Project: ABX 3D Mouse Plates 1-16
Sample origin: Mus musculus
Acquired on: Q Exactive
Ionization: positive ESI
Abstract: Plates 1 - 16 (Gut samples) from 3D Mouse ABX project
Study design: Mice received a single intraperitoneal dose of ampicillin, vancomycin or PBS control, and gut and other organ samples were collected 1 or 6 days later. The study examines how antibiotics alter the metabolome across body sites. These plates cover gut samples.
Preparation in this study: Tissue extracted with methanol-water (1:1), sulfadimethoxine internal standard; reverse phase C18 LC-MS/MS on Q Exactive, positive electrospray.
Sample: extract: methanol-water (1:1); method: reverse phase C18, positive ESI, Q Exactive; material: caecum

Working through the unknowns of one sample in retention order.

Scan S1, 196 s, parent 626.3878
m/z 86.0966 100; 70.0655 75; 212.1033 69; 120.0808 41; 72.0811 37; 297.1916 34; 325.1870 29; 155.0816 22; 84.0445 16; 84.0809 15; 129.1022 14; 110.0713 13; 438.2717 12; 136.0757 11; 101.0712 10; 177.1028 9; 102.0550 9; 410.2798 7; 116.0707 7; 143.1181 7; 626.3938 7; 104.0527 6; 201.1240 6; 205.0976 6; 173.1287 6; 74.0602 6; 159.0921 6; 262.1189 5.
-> Peaks explained: 86.0966 C5H12N+, 70.0655 C4H8N+. [M+H]+ of C29H51N7O8; a weak lead is CCC(C)C(NC(=O)CNC(=O)C(CC(C)C)NC(=O)C1CCCN1)C(=O)NC(C(=O)NCC(=O)NCC(=O)O)C(C)CC or something close to it. Likely class: Polypeptides.

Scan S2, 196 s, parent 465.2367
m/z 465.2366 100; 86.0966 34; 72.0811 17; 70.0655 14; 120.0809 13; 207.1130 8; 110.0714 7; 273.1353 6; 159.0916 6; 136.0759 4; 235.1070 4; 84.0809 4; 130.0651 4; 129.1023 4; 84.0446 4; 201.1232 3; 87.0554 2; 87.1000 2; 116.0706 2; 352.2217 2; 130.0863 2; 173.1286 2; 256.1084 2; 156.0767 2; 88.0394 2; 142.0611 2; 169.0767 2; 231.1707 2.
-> Ion formula probably C25H34N2NaO5+. This ion alone may not settle the call.

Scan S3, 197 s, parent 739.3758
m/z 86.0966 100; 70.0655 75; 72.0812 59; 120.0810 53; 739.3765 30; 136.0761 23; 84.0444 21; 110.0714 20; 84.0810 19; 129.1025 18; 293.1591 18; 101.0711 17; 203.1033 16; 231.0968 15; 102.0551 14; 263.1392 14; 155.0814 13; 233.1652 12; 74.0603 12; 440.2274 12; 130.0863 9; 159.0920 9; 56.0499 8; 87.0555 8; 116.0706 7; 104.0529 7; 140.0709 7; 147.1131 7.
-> Ion formula probably C34H52N8NaO9+. This ion alone may not settle the call.

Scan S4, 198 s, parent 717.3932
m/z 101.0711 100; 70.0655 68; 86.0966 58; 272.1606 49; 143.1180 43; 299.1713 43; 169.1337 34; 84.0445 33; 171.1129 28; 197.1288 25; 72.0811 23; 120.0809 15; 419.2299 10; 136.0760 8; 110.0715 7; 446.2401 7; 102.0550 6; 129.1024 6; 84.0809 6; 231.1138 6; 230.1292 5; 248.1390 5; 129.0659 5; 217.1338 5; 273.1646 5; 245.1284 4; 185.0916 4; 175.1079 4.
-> C34H53N8O9+; most likely C34H52N8O9 as [M+H]+. No structure assigned.

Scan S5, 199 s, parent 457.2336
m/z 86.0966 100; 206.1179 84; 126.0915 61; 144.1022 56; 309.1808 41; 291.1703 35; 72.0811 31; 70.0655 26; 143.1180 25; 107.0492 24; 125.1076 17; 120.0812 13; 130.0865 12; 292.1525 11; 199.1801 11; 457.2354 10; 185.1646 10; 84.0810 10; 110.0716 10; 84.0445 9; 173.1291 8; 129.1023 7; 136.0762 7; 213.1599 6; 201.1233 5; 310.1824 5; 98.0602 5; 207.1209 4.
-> Ion formula probably C25H33N2O6+.
Possible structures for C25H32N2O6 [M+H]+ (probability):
  O=C(O)CCCN(CCCNC(=O)CCc1ccc(O)cc1)C(=O)CCc1ccc(O)cc1 (in silico) 12%
  none of these 88%

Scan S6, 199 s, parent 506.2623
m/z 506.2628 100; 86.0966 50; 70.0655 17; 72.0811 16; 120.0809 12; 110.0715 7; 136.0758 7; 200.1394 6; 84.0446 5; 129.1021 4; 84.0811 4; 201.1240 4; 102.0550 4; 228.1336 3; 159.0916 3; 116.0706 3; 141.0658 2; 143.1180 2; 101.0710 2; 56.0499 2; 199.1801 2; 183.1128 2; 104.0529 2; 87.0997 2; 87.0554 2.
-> Ion formula probably C20H44NO11S+. This ion alone may not settle the call.

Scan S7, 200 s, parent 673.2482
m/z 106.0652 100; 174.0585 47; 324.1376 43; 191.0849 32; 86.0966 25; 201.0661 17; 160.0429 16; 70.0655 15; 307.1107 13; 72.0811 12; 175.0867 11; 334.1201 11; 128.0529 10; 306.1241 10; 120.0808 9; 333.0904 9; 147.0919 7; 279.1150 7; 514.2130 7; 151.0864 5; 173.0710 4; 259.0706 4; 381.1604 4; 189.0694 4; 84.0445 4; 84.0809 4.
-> [M+H]+ of C31H40N6O7S2; a weak lead is CC1(C)SC(CNC(=O)C(NC(=O)C(NC(=O)C(N)c2ccccc2)C2NC(C(=O)O)C(C)(C)S2)c2ccccc2)NC1C(=O)O or something close to it.
Possible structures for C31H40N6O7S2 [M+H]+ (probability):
  CC1(C)SC(CNC(=O)C(NC(=O)C(NC(=O)C(N)c2ccccc2)C2NC(C(=O)O)C(C)(C)S2)c2ccccc2)NC1C(=O)O 63%
  none of these 37%

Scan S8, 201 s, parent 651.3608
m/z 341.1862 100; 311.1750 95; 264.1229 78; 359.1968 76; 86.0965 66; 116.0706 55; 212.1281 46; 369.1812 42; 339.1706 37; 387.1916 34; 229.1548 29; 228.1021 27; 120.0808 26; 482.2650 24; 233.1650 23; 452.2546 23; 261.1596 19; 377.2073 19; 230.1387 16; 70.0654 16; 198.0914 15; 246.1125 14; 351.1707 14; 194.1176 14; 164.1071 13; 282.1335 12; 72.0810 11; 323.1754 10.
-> Ion formula probably C32H51N4O10+.

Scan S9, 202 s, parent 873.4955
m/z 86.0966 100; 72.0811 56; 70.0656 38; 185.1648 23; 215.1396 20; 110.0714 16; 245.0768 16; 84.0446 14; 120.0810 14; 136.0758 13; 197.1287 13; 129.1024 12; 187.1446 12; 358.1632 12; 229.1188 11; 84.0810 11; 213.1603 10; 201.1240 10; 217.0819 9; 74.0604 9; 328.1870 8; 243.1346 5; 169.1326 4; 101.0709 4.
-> Ion formula probably C39H69N8O14+.

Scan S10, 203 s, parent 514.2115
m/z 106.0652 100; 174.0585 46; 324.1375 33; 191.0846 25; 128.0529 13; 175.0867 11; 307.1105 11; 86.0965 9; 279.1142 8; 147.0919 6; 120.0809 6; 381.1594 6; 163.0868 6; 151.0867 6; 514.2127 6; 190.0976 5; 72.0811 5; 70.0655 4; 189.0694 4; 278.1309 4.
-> Fragment formulas: 174.0585 C7H12NO2S+, 106.0652 C7H8N+. C25H32N5O5S+; most likely C25H31N5O5S as [M+H]+. No structure assigned.
Possible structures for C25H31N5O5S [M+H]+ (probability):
  CC1(C)SC(CNC(=O)C(NC(=O)CNC(=O)C(N)c2ccccc2)c2ccccc2)NC1C(=O)O (in silico) 11%
  none of these 89%

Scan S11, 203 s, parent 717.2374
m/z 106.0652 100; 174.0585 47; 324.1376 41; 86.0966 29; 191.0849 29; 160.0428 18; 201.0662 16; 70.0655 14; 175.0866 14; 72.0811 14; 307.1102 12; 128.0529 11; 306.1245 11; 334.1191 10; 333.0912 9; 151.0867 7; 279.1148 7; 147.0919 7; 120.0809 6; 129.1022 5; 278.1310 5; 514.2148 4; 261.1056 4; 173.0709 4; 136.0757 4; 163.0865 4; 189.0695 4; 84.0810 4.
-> Main product ions: 175.0866 C10H11N2O+, 174.0585 C7H12NO2S+, 160.0428 C6H10NO2S+, 106.0652 C7H8N+, 86.0966 C5H12N+, 70.0655 C4H8N+. Ion formula probably C32H41N6O9S2+.

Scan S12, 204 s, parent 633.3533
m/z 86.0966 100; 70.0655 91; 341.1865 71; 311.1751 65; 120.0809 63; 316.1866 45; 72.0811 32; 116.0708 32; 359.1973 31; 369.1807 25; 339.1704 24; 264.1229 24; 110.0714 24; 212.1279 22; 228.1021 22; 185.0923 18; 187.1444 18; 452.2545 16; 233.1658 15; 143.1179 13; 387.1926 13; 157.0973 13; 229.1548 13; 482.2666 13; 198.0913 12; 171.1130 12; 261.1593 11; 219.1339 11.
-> By mass alone: 120.0809 C8H10N+, 86.0966 C5H12N+, 70.0655 C4H8N+. Possible markers: 120.0809 (phenylalanine immonium), 86.0966 (leucine or isoleucine immonium), 70.0655 (proline immonium).

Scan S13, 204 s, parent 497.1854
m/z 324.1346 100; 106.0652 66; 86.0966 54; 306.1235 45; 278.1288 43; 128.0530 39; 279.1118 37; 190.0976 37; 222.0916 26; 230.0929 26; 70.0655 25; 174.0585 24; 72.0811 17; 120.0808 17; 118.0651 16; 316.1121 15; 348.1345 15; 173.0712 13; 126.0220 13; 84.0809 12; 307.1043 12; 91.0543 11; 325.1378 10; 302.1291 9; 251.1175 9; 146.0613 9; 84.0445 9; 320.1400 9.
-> Ion formula probably C25H29N4O5S+. This ion alone may not settle the call.

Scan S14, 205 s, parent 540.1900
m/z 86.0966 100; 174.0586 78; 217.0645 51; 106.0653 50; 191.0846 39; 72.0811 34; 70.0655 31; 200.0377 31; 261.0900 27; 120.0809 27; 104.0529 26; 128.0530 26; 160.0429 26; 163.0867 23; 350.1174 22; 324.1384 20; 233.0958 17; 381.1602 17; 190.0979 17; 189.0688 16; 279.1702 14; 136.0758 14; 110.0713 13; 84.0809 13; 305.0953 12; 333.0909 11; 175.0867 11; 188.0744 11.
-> By mass alone: 106.0653 C7H8N+, 86.0966 C5H12N+, 72.0811 C4H10N+. Possible markers: 86.0966 (leucine or isoleucine immonium).

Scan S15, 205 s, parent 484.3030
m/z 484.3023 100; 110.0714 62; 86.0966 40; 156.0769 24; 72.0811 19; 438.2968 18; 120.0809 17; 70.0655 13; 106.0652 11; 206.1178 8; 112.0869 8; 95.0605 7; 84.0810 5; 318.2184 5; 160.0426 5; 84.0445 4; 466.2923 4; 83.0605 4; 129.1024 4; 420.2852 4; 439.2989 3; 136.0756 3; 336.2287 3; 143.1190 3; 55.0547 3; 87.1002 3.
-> Ion formula probably C24H42N3O7+. This scan alone may not settle the call.

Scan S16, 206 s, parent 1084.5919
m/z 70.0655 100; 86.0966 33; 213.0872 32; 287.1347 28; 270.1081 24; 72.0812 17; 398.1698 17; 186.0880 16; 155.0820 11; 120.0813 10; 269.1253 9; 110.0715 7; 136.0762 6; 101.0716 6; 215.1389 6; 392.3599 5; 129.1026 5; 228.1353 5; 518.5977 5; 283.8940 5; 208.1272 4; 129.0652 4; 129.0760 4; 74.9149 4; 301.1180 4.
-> By mass alone: 86.0966 C5H12N+, 72.0812 C4H10N+, 70.0655 C4H8N+. Possible markers: 86.0966 (leucine or isoleucine immonium), 70.0655 (proline immonium).

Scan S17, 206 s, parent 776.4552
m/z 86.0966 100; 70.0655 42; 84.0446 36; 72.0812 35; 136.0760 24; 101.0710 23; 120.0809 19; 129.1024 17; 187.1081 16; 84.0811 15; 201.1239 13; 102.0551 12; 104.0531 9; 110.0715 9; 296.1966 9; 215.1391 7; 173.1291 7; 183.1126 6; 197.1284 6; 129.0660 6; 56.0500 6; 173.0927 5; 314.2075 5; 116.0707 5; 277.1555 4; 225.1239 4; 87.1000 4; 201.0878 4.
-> By mass alone: 86.0966 C5H12N+, 84.0446 C4H6NO+, 70.0655 C4H8N+. Possible markers: 86.0966 (leucine or isoleucine immonium), 84.0446 (glutamate or glutamine fragment), 70.0655 (proline immonium).

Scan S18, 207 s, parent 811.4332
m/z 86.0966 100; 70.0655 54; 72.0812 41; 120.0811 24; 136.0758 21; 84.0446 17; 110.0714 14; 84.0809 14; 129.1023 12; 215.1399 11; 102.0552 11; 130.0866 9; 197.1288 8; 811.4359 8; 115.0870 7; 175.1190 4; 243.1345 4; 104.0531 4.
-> C38H60N8NaO10+; most likely C38H60N8O10 as [M+Na]+. No structure assigned. This ion alone may not settle the call.

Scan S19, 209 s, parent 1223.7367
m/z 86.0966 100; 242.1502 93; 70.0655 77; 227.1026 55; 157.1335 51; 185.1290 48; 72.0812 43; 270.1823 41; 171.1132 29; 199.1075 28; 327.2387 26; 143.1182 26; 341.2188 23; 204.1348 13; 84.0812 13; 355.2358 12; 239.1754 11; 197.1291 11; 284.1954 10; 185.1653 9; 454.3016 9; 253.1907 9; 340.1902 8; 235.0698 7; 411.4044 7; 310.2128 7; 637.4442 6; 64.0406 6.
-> C56H99N14O16+; most likely C28H49N7O8 as [2M+H]+. No structure assigned. This ion alone may not settle the call.
